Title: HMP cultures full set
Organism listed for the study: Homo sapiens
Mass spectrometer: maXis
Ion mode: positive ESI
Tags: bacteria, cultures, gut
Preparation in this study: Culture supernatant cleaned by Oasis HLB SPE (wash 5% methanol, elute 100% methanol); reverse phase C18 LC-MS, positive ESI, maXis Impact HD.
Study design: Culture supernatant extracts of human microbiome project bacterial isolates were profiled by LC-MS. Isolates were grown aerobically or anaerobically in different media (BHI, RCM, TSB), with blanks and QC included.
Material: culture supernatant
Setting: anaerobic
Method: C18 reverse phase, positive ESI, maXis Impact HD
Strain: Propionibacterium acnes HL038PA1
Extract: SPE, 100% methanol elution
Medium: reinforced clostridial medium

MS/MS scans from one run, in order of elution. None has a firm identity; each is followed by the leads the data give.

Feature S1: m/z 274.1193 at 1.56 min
86.0969[9] 110.0698[9] [C5H8N3+ (C9H8O3 lost)] 120.0808[9] [C8H10N+ (C6H6N2O3 lost)] 129.0744[7] 130.0639[100] [C9H8N+ (C5H8N2O3 lost)] 132.0801[8] [C9H10N+ (C5H6N2O3 lost)] 159.0934[11] 176.0937[6]
188.0530[6] 202.0872[10] [C12H12NO2+ (C2H4N2O lost)] 215.0796[10] [C12H11N2O2+ (C2H5NO lost)] 251.0157[7] 259.1099[14] 261.1188[7]
Annotation: C14H16N3O3+; most likely C14H15N3O3 as [M+H]+. No structure assigned. A better scan would help confirm this.

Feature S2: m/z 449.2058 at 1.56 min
84.0811[13] [C5H10N+] 104.0508[100] 116.0687[27] 130.0866[70] [C6H12NO2+] 141.0659[27] [C6H9N2O2+] 157.0967[17] [C7H13N2O2+] 183.1455[15] 185.0892[22]
203.1019[34] [C8H15N2O4+] 247.1115[64] [C10H19N2O3S+] 261.1248[12] [C11H21N2O3S+ (C7H12N2O4 lost)] 316.1339[85] 334.1389[17] [C16H20N3O5+ (C2H13NO2S lost)] 335.1431[14] [C17H23N2O3S+ (CH10N2O4 lost)]
Annotation: C18H33N4O7S+; most likely C18H32N4O7S as [M+H]+. No structure assigned.
Chance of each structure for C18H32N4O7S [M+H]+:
  38% CSCCC(NC(=O)C(NC(=O)C(N)C(C)O)C(C)O)C(=O)N1CCCC1C(=O)O
  62% something else

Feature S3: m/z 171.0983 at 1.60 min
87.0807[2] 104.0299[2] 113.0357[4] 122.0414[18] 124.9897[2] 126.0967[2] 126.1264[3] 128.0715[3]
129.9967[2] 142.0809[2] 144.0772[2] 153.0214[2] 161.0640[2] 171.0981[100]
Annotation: Formula: undetermined. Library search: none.

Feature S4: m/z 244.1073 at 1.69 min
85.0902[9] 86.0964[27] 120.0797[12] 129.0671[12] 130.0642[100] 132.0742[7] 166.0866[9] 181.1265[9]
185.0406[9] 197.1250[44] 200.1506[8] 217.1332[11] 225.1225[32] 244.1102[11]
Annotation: Ion formula probably C13H14N3O2+.

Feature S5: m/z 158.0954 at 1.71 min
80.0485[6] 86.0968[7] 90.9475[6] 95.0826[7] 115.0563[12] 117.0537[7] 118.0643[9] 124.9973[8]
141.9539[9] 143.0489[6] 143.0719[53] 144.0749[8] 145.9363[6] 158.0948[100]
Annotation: Ion formula probably C11H12N+.

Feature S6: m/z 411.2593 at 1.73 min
86.0968[13] [C5H12N+] 110.0661[7] 116.0709[7] [C5H10NO2+] 136.0844[6] 156.1125[6] [C7H14N3O+] 171.1474[14] [C9H19N2O+] 183.1511[9] 197.1008[6]
213.1215[100] [C10H17N2O3+ (C10H18N2O2 lost)] 214.1243[25] 296.1144[6] 296.2123[5] [C19H26N3+ (CH9NO5 lost)] 349.1853[6] [C17H25N4O4+ (C3H10O lost)] 393.7093[7]
Annotation: [M+H]+ of C20H34N4O5; a weak lead is CC(C)C(N)C(=O)NC(C(=O)N1CCCC1C(=O)N1CCCC1C(=O)O)C(C)C or something close to it. A better scan would help confirm this.
Chance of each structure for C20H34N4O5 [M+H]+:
  62% CC(C)C(N)C(=O)NC(C(=O)N1CCCC1C(=O)N1CCCC1C(=O)O)C(C)C
  38% something else

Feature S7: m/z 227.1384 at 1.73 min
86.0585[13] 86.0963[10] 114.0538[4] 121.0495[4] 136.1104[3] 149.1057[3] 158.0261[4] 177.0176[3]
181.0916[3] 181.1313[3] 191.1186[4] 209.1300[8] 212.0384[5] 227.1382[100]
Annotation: C11H19N2O3+; most likely C11H18N2O3 as [M+H]+. No structure assigned.

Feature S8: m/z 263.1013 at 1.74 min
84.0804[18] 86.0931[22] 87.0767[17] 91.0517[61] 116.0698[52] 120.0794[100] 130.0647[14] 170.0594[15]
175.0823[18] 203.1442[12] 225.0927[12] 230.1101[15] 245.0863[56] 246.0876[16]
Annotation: Ion formula probably C13H15N2O4+. A better scan would help confirm this.

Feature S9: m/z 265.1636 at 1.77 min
87.0803[100] [C5H11O+ (C7H14O5 lost)] 105.0901[29] [C5H13O2+ (C7H12O4 lost)] 106.0913[14] 118.0709[12] 120.0775[20] 130.0611[18] 133.0889[23] 148.0962[12]
151.0977[16] 158.0943[11] 175.0879[11] 203.0822[14] 245.0884[16] 246.0949[19]
Annotation: Ion formula probably C12H25O6+.

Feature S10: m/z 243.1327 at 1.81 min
84.0442[22] [C4H6NO+ (C7H13NO3 lost)] 86.0955[64] [C5H12N+ (C6H7NO4 lost)] 91.0554[18] 99.0658[9] 128.0235[8] 128.9897[15] 129.0626[22] 165.0060[11]
172.1101[11] 177.0230[11] 197.1275[100] [C10H17N2O2+ (CH2O2 lost)] 225.1193[49] 226.1282[14] 243.1342[12] [C11H19N2O4+ precursor]
Annotation: C11H19N2O4+; most likely C11H18N2O4 as [M+H]+. No structure assigned.
Chance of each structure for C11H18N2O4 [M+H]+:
  10% PyroglutamylIsoleucine, CCC(C)C(NC(=O)C1CCC(=O)N1)C(=O)O
  10% Pyroglutamylleucine, CC(C)CC(NC(=O)C1CCC(=O)N1)C(=O)O
  80% something else

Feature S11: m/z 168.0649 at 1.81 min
84.0406[6] 84.9562[9] 97.0501[12] 98.0571[8] 124.0787[7] 126.0535[100] [C6H8NO2+ (C2H2O lost)] 127.0563[10] 136.0495[6]
139.1228[4] 149.0673[5] 149.1108[12] 162.9683[5] 165.0027[13] 168.0635[32] [C8H10NO3+ precursor]
Annotation: C8H10NO3+; most likely C8H9NO3 as [M+H]+. No structure assigned.

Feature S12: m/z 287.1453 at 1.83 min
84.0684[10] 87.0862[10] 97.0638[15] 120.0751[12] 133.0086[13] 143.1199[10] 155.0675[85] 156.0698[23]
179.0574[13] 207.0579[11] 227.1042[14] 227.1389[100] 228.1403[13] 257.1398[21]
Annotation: Ion formula probably C12H24NaO6+. Another ion of the same compound would help confirm this. Some main peaks are unassigned, so the spectrum may be mixed.

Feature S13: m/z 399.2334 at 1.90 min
84.0439[8] [C4H6NO+] 86.0956[6] [C5H12N+] 112.0876[6] 127.0867[5] [C6H11N2O+] 171.0786[5] 181.0973[8] [C9H13N2O2+] 185.1281[4] [C9H17N2O2+] 227.1375[6] [C11H19N2O3+ (C6H12N4O2 lost)]
228.1533[5] 253.0639[5] 283.1142[6] [C10H15N6O4+ (C7H16O lost)] 286.1527[25] 306.1404[6] 399.2350[100] [C17H31N6O5+ precursor]
Annotation: C17H31N6O5+; most likely C17H30N6O5 as [M+H]+. No structure assigned. A better scan would help confirm this.

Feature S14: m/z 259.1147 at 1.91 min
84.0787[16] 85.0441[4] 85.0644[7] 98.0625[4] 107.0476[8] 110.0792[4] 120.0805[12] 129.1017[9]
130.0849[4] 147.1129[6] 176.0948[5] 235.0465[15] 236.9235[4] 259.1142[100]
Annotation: Small ions: 120.0805 C8H10N+. Formula: undetermined. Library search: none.

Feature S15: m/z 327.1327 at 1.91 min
86.0961[14] [C5H12N+] 107.0517[14] 110.0622[9] 114.0440[10] 116.0687[15] 119.0482[11] [C8H7O+] 136.0759[100] [C8H10NO+ (C10H9NO3 lost)] 156.1107[11]
222.1279[8] [C16H16N+ (C2H3NO4 lost)] 228.1750[8] 257.0595[11] 299.1395[16] [C17H19N2O3+ (CO lost)] 303.0605[17] 327.1330[45] [C18H19N2O4+ precursor]
Annotation: C18H19N2O4+; most likely C18H18N2O4 as [M+H]+. No structure assigned.
Chance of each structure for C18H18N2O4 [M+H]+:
  46% O=C1NC(Cc2ccc(O)cc2)C(=O)NC1Cc1ccc(O)cc1
  54% something else

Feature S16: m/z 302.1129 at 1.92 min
86.0944[14] 127.0358[8] 127.0561[6] 130.0646[100] [C9H8N+ (C6H8N2O4 lost)] 131.0630[27] 143.0478[6] [C10H7O+ (C5H9N3O3 lost)] 172.0867[6] [C10H10N3+ (C5H6O4 lost)] 189.0803[6]
235.1077[7] [C12H15N2O3+ (C3HNO lost)] 237.0711[6] 263.0118[6] 271.1660[6] 277.1108[6] 284.1049[10]
Annotation: C15H16N3O4+; most likely C15H15N3O4 as [M+H]+. No structure assigned. A better scan would help confirm this.

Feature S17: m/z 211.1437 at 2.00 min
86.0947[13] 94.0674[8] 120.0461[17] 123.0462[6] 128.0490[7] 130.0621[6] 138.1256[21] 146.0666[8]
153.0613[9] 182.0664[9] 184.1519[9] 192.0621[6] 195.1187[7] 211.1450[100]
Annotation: C11H19N2O2+; most likely C11H18N2O2 as [M+H]+. No structure assigned.

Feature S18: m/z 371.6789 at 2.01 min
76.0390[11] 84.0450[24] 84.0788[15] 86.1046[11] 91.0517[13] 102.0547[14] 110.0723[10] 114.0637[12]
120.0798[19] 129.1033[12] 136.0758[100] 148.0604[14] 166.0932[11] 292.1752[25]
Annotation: Small ions: 102.0547 C4H8NO2+, 84.0450 C4H6NO+, 76.0390 C2H6NO2+. Formula: undetermined. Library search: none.

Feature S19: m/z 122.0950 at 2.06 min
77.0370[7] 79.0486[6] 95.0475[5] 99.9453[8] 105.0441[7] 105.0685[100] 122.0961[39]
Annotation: Losses from the precursor: NH3 to 105.0685. Formula: undetermined. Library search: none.

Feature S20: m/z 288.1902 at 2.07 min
86.0961[100] [C5H12N+] 118.0877[12] 120.0792[13] [C8H10N+ (C5H16N2O4 lost)] 128.1062[20] [C7H14NO+ (C6H12N2O3 lost)] 129.1006[38] 130.0634[73] 143.1129[7] 156.0759[7] [C6H10N3O2+ (C7H16O2 lost)]
157.0968[12] [C7H13N2O2+ (C6H13NO2 lost)] 158.0946[9] 171.1138[22] 175.1060[16] [C7H15N2O3+ (C6H11NO lost)] 214.1253[7] 288.1889[20] [C13H26N3O4+ precursor]
Annotation: C13H26N3O4+; most likely C13H25N3O4 as [M+H]+. No structure assigned. A better scan would help confirm this.
Chance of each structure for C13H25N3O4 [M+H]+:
  6% Gly-Val-Ile, CCC(C)C(NC(=O)C(NC(=O)CN)C(C)C)C(=O)O
  4% Gly-Ile-Val, CCC(C)C(NC(=O)CN)C(=O)NC(C(=O)O)C(C)C
  4% Gly-Val-Leu, CC(C)CC(NC(=O)C(NC(=O)CN)C(C)C)C(=O)O
  4% Gly-Leu-Val, CC(C)CC(NC(=O)CN)C(=O)NC(C(=O)O)C(C)C
  82% something else

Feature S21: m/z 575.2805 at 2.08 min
110.0745[36] 120.0801[57] [C8H10N+] 171.0708[32] 213.1178[52] [C5H17N4O5+] 217.1226[40] [C14H17O2+] 235.1190[21] [C11H15N4O2+] 245.1228[37] [C9H17N4O4+] 267.1344[20]
314.1701[69] [C14H24N3O5+] 331.1590[26] [C13H23N4O6+] 419.7161[28] 429.2101[24] 572.2809[23] 575.2775[100] [C27H39N6O8+ precursor]
Annotation: [M+H]+ of C27H38N6O8; a weak lead is NC(=O)CCC(NC(=O)C1CCCN1C(=O)C1CCCN1C(=O)C(N)Cc1ccccc1)C(=O)NC(CO)C(=O)O or something close to it. A better scan would help confirm this.
Chance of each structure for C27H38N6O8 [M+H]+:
  69% NC(=O)CCC(NC(=O)C1CCCN1C(=O)C1CCCN1C(=O)C(N)Cc1ccccc1)C(=O)NC(CO)C(=O)O
  31% something else

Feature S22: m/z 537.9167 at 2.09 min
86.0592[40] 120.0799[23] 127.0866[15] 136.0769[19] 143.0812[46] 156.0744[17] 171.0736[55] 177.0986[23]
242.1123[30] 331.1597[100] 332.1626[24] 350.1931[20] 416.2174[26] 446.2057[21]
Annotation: Small ions: 86.0592 C4H8NO+. Formula: undetermined. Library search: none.

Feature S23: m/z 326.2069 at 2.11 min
84.0805[22] [C5H10N+] 86.0952[49] [C5H12N+] 110.0693[44] 116.0714[100] [C5H10NO2+] 120.0783[57] 129.1021[30] [C6H13N2O+ (C10H15NO3 lost)] 136.0733[29] 183.1497[57] [C10H19N2O+ (C6H9NO3 lost)]
185.1641[33] [C10H21N2O+ (C6H7NO3 lost)] 211.1432[90] [C11H19N2O2+ (C5H9NO2 lost)] 213.1538[18] 229.1525[19] [C11H21N2O3+ (C5H7NO lost)] 303.0714[14] 326.2025[17]
Annotation: Ion formula probably C16H28N3O4+.
Chance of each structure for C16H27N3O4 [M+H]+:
  12% Pro-Leu-Pro, CC(C)CC(NC(=O)C1CCCN1)C(=O)N1CCCC1C(=O)O
  10% Pro-Ile-Pro, CCC(C)C(NC(=O)C1CCCN1)C(=O)N1CCCC1C(=O)O
  5% Leu-Pro-Pro, CC(C)CC(N)C(=O)N1CCCC1C(=O)N1CCCC1C(=O)O
  73% something else

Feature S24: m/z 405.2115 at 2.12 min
84.0443[26] [C4H6NO+] 84.0804[37] [C5H10N+] 86.0943[44] 110.0699[41] [C5H8N3+] 115.0842[18] 120.0828[43] 129.1021[100] [C6H13N2O+] 156.0781[21]
161.0848[19] 171.0768[20] [C7H11N2O3+] 191.0753[19] 222.1201[26] 240.1330[98] [C11H18N3O3+ (C9H11NO2 lost)] 405.2107[60] [C20H29N4O5+ precursor]
Annotation: Ion formula probably C20H29N4O5+. A better scan would help confirm this.

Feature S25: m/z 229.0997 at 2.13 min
125.0695[10] [C6H9N2O+ (C4H8OS lost)] 153.1012[1] 158.0955[3] 181.0964[100] [C9H13N2O2+ (CH4S lost)] 182.1003[8] 229.1001[12] [C10H17N2O2S+ precursor]
Annotation: [M+H]+ of C10H16N2O2S; a weak lead is cyclo(methionylpropyl), CSCCC1NC(=O)C2CCCN2C1=O or something close to it.
Chance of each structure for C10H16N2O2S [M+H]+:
  60% cyclo(methionylpropyl), CSCCC1NC(=O)C2CCCN2C1=O
  40% something else

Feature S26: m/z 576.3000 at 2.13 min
110.0707[39] [C5H8N3+] 155.0911[25] [C6H11N4O+] 217.1196[30] [C12H15N3O+•] 229.1518[20] 235.1212[18] [C16H15N2+] 266.1246[32] 314.1704[100] [C14H24N3O5+] 315.1718[19]
350.1372[23] [C18H22O7+•] 363.1759[17] [C15H27N2O8+] 376.1918[20] [C15H28N4O7+•] 419.7189[28] 420.2229[17] [C20H30N5O5+ (C8H12O3 lost)] 576.2986[63] [C28H42N5O8+ precursor]
Annotation: Ion formula probably C28H42N5O8+. A better scan would help confirm this.

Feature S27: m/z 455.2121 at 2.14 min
84.0426[5] 84.0802[3] 102.0543[3] 129.1017[5] [C6H13N2O+] 136.0768[3] 169.1335[5] [C9H17N2O+] 181.0959[13] [C9H13N2O2+] 195.0781[3]
213.0871[3] 215.1381[100] [C10H19N2O3+] 216.1421[11] 229.1001[6] [C18H13+] 231.1098[3] 241.0831[3]
Annotation: Ion formula probably C20H31N4O8+.

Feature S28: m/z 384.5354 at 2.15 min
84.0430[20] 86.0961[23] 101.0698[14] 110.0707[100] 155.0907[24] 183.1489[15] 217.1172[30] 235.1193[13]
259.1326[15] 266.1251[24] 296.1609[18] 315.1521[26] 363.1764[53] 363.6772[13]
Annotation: Small ions: 101.0698 C4H9N2O+, 86.0961 C5H12N+. Formula: undetermined. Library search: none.

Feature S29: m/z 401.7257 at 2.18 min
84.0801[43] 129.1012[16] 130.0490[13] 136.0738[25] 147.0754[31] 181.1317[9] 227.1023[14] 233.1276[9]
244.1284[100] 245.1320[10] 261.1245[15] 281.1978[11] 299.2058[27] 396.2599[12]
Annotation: Small ions: 147.0754 C5H11N2O3+, 130.0490 C5H8NO3+, 84.0801 C5H10N+. Formula: undetermined. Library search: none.
